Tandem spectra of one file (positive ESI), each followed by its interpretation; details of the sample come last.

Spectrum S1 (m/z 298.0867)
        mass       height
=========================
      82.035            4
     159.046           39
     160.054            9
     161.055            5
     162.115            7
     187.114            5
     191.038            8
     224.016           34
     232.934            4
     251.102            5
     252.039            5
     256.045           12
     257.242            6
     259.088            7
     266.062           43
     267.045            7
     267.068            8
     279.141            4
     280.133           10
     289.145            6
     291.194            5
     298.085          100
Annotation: The ion is C12H16N3O4S+. Eluted at 3.0 min.

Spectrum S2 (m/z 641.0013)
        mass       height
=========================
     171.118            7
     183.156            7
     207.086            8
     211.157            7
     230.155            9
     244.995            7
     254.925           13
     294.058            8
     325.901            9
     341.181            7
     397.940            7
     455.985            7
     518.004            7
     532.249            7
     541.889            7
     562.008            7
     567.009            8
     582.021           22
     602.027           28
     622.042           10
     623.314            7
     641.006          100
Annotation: Small ions: 171.118 C13H15+. Formula: undetermined. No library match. Eluted at 3.1 min.

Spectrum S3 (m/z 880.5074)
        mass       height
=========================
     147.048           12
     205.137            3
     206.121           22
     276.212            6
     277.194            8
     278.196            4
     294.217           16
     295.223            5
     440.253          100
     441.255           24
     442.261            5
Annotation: Ion formula probably C50H67N6O8+. What was isolated is the M+1 isotope of that ion. Estimated probability 0.75. Eluted at 2.7 min.

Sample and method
Species: Homo sapiens
Acquired on: impact
Study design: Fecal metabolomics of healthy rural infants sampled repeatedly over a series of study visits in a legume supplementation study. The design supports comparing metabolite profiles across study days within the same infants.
Material: feces
Method: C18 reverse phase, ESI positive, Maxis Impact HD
Clinical group: healthy
Time: day 24
Extract: ethanol-water (9:1)
Study: Malawi Legume Study
Accession: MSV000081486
